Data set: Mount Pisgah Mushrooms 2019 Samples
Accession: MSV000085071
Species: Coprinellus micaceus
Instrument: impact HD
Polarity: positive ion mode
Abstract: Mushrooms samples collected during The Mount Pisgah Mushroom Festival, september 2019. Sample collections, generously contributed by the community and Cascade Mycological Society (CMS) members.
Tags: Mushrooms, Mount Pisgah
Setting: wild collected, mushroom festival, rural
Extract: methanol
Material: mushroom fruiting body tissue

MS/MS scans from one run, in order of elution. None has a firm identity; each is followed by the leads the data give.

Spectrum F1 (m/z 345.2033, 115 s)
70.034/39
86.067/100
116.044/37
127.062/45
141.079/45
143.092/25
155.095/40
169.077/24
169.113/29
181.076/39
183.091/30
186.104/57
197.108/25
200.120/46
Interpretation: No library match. Formula: undetermined. By mass alone: 143.092 C5H11N4O+.

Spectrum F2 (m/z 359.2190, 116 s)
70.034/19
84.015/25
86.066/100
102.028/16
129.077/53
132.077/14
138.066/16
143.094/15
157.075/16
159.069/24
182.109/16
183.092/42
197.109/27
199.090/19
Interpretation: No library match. Formula: undetermined. By mass alone: 157.075 C10H9N2+.

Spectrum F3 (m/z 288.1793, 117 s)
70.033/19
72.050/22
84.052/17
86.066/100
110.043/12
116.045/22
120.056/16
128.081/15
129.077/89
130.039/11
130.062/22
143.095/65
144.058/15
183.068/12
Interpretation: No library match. Formula: undetermined. By mass alone: 128.081 C5H10N3O+, 120.056 C6H6N3+.

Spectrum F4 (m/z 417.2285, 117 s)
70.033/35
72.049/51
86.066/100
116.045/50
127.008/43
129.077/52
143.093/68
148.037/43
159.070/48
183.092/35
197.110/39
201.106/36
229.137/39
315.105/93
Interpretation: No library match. Formula: undetermined.

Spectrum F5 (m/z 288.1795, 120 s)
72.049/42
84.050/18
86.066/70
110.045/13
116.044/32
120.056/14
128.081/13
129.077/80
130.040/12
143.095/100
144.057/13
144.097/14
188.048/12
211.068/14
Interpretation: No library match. Formula: undetermined. By mass alone: 128.081 C5H10N3O+, 120.056 C6H6N3+.

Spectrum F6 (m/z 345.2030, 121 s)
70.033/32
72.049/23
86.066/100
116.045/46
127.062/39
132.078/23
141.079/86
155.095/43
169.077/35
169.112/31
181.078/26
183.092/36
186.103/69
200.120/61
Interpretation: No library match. Formula: undetermined.

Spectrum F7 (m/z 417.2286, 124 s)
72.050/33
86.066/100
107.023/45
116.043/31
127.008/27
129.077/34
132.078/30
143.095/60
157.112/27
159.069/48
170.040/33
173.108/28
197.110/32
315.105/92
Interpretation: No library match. Formula: undetermined. By mass alone: 173.108 C11H13N2+.

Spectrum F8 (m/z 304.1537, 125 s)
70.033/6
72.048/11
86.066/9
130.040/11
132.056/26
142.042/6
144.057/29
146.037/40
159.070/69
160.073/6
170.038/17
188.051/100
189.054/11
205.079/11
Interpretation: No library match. Formula: undetermined. By mass alone: 132.056 C7H6N3+, 130.040 C7H4N3+.

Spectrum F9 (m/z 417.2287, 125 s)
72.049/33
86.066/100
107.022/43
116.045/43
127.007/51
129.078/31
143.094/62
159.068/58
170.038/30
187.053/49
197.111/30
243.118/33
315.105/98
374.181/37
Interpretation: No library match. Formula: undetermined.

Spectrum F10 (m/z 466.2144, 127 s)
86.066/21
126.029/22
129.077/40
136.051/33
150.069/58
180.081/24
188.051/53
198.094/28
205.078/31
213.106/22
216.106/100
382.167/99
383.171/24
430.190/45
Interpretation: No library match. Ranked ion formulas (unconfirmed): C23H30F2N3O5+ (score 0.10, explains 90%).

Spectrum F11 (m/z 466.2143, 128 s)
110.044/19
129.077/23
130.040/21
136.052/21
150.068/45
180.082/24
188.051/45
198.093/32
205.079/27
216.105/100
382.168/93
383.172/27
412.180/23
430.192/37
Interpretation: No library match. Formula: undetermined. Neutral losses: 2 H2O to 430.192, 3 H2O to 412.180.

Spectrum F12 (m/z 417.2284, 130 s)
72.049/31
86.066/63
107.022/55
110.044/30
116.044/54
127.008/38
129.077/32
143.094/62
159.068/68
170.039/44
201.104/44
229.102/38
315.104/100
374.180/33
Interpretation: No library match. Formula: undetermined.

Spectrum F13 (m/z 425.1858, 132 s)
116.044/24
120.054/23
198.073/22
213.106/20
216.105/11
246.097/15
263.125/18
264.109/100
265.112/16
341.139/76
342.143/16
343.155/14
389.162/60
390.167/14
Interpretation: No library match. Formula: undetermined. Neutral losses: 2 H2O to 389.162.

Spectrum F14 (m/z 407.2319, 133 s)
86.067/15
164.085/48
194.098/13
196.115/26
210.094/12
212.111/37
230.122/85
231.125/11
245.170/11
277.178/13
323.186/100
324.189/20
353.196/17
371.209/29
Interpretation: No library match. Formula: undetermined. Neutral losses: 2 H2O to 371.209.

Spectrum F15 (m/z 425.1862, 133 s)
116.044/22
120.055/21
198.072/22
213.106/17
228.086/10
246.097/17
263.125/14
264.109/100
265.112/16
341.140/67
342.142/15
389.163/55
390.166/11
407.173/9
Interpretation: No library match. Formula: undetermined. Neutral losses: 2 H2O to 389.163. By mass alone: 120.055 C6H6N3+.
